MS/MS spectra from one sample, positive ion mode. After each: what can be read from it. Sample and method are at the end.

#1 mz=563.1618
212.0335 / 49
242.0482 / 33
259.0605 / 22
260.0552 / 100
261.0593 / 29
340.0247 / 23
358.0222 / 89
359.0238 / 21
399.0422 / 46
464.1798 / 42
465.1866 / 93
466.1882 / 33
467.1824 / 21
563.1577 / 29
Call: Losses from the precursor: H3PO4 to 465.1866. Tentative formulas, best first: C22H32N2O13P+ 0.11. tR 0.9 min.

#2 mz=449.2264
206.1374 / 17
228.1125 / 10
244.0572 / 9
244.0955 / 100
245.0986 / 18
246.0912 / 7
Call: Tentative formulas, best first: C23H33N2O7+ 0.10. tR 1.0 min.

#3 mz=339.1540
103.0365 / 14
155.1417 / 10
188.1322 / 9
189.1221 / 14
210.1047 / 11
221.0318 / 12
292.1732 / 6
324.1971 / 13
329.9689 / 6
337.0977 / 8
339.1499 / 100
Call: Tentative composition C14H24N2NaO6+. Another ion of the same compound would help confirm this. tR 2.3 min.

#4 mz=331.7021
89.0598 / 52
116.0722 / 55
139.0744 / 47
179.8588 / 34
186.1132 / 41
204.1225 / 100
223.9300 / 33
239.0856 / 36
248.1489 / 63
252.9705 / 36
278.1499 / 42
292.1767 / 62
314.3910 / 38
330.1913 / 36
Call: By mass alone: 116.0722 C5H10NO2+, 89.0598 C4H9O2+. Commonly read as 89.0598 (polyethylene glycol unit), though other structures fit. tR 3.0 min.

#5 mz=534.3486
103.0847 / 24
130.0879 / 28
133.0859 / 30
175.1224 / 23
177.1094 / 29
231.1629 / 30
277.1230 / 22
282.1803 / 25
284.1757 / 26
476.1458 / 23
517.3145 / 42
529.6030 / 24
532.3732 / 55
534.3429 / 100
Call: By mass alone: 130.0879 C6H12NO2+, 103.0847 C4H11N2O+. tR 3.1 min.

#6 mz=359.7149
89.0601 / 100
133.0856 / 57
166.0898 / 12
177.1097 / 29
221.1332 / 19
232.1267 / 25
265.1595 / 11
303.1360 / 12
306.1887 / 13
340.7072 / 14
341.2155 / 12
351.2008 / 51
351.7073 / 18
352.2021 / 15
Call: By mass alone: 89.0601 C4H9O2+. Commonly read as 89.0601 (polyethylene glycol unit), though other structures fit. tR 3.1 min.

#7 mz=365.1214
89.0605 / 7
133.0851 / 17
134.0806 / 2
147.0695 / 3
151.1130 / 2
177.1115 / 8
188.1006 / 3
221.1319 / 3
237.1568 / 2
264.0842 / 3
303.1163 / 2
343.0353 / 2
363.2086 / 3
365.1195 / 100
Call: By mass alone: 134.0806 C5H12NO3+, 89.0605 C4H9O2+. Commonly read as 89.0605 (polyethylene glycol unit), though other structures fit. tR 3.1 min.

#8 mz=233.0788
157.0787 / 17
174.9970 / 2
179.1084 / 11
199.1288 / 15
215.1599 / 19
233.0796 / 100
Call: Tentative composition C11H14NaO4+. Another ion of the same compound would help confirm this. tR 3.3 min.

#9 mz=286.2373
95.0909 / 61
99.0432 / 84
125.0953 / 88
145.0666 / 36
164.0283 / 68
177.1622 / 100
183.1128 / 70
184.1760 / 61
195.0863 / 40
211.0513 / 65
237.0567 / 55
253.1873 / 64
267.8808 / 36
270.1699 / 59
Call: Tentative formulas, best first: C16H32NO3+ 0.08. tR 3.4 min.

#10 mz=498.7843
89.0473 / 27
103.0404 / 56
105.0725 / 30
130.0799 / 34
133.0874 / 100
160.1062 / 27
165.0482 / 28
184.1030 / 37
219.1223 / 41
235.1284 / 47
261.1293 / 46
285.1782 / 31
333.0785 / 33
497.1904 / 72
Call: By mass alone: 160.1062 C6H14N3O2+. tR 3.5 min.

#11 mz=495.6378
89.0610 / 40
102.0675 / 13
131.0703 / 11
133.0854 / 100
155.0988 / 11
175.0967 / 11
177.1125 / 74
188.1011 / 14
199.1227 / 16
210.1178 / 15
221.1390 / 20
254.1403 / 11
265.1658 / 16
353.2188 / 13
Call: By mass alone: 89.0610 C4H9O2+. Commonly read as 89.0610 (polyethylene glycol unit), though other structures fit. tR 3.8 min.

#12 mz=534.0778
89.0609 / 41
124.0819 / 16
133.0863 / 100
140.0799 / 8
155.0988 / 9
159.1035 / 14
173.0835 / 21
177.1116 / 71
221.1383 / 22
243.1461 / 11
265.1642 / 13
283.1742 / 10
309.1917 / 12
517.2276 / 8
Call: By mass alone: 89.0609 C4H9O2+. Commonly read as 89.0609 (polyethylene glycol unit), though other structures fit. tR 4.1 min.

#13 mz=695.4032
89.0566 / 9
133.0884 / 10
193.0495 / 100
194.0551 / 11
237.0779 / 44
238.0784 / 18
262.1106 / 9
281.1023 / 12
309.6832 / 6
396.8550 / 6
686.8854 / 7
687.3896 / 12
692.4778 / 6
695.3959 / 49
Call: No annotation. tR 4.1 min.

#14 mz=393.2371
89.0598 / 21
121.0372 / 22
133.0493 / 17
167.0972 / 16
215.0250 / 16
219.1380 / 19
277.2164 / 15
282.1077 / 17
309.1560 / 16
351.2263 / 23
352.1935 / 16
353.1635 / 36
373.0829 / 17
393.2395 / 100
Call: Losses from the precursor: C2H2O to 351.2263. By mass alone: 89.0598 C4H9O2+. Commonly read as 89.0598 (polyethylene glycol unit), though other structures fit. tR 4.4 min.

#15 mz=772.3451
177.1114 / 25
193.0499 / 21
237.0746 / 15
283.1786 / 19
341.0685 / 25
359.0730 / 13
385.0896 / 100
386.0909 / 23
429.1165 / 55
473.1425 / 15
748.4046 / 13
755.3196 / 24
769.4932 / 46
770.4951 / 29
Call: Losses from the precursor: NH3 to 755.3196. tR 4.5 min.

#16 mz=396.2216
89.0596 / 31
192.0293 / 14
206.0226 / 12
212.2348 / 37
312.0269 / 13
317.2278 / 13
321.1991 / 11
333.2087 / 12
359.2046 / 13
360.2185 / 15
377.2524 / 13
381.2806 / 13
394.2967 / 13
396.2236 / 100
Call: By mass alone: 89.0596 C4H9O2+. Commonly read as 89.0596 (polyethylene glycol unit), though other structures fit. Tentative formulas, best first: C21H34NO4S+ 0.11. tR 4.6 min.

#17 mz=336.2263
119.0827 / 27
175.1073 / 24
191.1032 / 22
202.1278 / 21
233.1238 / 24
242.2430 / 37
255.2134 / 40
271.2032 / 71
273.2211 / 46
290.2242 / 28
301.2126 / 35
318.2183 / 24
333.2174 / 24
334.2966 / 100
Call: Losses from the precursor: H2O to 318.2183. tR 4.8 min.

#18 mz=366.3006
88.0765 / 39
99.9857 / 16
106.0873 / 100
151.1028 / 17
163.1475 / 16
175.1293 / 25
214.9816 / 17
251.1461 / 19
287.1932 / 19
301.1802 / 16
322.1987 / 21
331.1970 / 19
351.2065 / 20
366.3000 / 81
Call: Peaks explained: 106.0873 C4H12NO2+, 88.0765 C4H10NO+. Tentatively the lipid FA 18:3 amide of diethanolamine (C22H39NO3, [M+H]+). tR 5.1 min.

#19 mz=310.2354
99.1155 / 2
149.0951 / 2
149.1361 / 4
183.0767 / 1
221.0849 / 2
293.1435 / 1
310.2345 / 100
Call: Ion formula C16H33NNaO3+; adduct and structure open. Another ion of the same compound would help confirm this. tR 5.2 min.

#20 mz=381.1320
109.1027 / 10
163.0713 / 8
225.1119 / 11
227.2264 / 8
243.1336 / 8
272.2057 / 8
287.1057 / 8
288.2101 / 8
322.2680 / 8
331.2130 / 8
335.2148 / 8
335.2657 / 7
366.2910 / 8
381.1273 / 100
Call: By mass alone: 109.1027 C8H13+. tR 5.5 min.

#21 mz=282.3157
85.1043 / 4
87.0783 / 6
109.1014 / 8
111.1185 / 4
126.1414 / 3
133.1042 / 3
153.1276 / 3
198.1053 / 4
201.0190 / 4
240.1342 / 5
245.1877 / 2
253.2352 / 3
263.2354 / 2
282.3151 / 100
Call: By mass alone: 111.1185 C8H15+. tR 5.6 min.

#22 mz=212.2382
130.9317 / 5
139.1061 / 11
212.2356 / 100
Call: Tentative composition C14H30N+. May be an in-source fragment. tR 5.6 min.

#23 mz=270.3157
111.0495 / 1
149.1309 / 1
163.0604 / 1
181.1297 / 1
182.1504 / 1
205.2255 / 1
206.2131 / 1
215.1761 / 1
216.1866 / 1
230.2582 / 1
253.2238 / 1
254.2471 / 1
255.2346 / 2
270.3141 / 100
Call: Tentative composition C18H40N+. tR 6.1 min.

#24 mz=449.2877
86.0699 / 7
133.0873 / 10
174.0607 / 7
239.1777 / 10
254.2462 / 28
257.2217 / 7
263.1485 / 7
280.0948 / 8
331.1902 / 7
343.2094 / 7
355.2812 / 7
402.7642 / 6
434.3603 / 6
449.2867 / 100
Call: No annotation. tR 6.1 min.

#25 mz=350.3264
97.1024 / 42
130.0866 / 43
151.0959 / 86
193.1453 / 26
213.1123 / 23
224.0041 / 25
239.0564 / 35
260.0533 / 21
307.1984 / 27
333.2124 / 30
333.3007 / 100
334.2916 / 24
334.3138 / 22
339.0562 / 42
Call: Losses from the precursor: NH3 to 333.3007. Tentative composition C19H44NO4+. tR 7.1 min.

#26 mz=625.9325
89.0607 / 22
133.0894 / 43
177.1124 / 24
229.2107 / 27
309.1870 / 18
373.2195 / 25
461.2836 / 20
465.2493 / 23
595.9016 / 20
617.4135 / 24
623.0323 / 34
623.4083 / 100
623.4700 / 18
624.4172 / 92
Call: By mass alone: 89.0607 C4H9O2+. Commonly read as 89.0607 (polyethylene glycol unit), though other structures fit. tR 7.7 min.

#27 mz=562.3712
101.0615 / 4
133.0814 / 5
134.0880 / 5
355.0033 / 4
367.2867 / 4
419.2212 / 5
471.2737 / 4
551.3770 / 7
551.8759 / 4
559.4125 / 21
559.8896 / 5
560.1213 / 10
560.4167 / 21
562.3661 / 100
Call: Not annotated. tR 7.7 min.

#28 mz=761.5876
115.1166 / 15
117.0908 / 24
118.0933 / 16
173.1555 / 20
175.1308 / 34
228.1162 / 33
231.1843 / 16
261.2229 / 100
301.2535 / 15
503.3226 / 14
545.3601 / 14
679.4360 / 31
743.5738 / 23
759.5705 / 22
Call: Losses from the precursor: H2O to 743.5738. tR 8.7 min.

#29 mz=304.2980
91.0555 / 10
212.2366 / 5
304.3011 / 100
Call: [M]+ of C21H38N: Benzododecinium, CCCCCCCCCCCC[N+](C)(C)Cc1ccccc1, or an isomer much like it. tR 8.8 min.
Structure candidates for C21H38N [M]+, most likely first: Benzododecinium, CCCCCCCCCCCC[N+](C)(C)Cc1ccccc1: 97%; not listed: 3%

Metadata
Sample origin: Homo sapiens
MS platform: maXis
Preparation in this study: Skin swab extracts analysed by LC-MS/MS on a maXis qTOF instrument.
Sample: material: skin swab extract
Dataset: skin swabs
MassIVE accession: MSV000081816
